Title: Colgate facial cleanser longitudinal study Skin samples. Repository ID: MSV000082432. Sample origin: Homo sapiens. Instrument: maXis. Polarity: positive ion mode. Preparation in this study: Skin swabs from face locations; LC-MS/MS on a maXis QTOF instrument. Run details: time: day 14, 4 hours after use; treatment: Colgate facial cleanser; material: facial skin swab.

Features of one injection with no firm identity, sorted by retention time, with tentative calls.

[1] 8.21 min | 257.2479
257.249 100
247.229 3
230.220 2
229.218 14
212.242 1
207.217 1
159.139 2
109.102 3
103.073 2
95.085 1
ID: Composition C16H33O2+; not identified further. This scan alone may not settle the call.

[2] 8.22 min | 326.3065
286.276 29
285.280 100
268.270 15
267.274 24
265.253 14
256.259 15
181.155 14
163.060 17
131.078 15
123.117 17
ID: Composition C20H40NO2+; not identified further.

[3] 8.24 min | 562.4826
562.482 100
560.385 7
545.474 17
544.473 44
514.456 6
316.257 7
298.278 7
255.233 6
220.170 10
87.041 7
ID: Ion formula probably C35H64NO4+.

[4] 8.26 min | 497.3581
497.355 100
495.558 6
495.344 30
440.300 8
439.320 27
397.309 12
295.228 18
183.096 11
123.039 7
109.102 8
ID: Ion formula probably C30H50NaO4+. Another ion of the same compound would help confirm this.

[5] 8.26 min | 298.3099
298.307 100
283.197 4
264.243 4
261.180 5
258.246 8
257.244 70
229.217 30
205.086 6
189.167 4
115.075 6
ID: Ion formula probably C19H40NO+. Much of the strong signal is not assigned to this ion.

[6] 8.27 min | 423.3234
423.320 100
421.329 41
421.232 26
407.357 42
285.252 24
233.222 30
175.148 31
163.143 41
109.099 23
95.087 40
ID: Small ions: 163.143 C7H19N2O2+.

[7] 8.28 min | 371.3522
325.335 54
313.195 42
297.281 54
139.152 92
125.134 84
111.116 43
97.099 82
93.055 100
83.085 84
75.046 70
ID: Ion formula probably C23H47O3+.

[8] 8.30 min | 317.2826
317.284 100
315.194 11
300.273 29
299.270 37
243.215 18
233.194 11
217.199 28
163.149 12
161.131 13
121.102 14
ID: Composition C22H37O+; not identified further.

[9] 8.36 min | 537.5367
537.535 87 C34H69N2O2+ (precursor)
520.473 43
502.451 10
300.312 18
299.306 33 C18H39N2O+
283.283 38
282.279 100 C18H36NO+
281.297 24 C18H37N2+
266.249 26 C17H32NO+
249.222 10 C17H29O+
ID: Ion C34H69N2O2+, likely [M+H]+ of C34H68N2O2; structure open. This scan alone may not settle the call. Estimated probability 0.73.
Possible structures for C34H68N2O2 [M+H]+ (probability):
N-[2-(hexadecanoylamino)ethyl]hexadecanamide, CCCCCCCCCCCCCCCC(=O)NCCNC(=O)CCCCCCCCCCCCCCC (15%)
other (85%)

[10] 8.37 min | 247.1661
247.163 40
219.135 16 C10H15N6+
216.851 5
165.109 20
125.097 19
124.088 100 C6H10N3+
ID: Composition C12H19N6+; not identified further. This scan alone may not settle the call. Estimated probability 0.96.

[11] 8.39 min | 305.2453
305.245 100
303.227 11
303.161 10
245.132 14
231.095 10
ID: Ion formula probably C20H33O2+. This scan alone may not settle the call.

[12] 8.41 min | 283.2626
283.264 100 C18H35O2+ (precursor)
251.238 6 C17H31O+
238.224 7
237.221 44 C16H29O+
233.227 6 C17H29+
219.209 32 C16H27+
163.147 9
135.118 5
111.081 5 C7H11O+
97.102 9 C7H13+
ID: Ion C18H35O2+, likely [M+H]+ of C18H34O2; structure open. Estimated probability 0.87.

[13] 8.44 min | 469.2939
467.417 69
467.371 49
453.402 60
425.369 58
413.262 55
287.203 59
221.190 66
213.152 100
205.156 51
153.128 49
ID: Ion formula probably C27H42NaO5+. Another ion of the same compound would help confirm this.

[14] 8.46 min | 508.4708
508.467 100 C32H62NO3+ (precursor)
491.462 9
490.455 20
298.272 21 C18H36NO2+
281.265 16
280.262 41 C18H34NO+
270.242 18 C16H32NO2+
266.242 11
263.237 9 C18H31O+
262.249 15
ID: Likely the lipid Cer 32:2;O2 (C32H61NO3, [M+H]+). This scan alone may not settle the call. Estimated probability 0.70.

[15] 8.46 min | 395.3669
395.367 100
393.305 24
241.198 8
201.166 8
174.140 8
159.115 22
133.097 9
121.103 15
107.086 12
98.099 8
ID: Ion formula probably C29H47+. This scan alone may not settle the call.
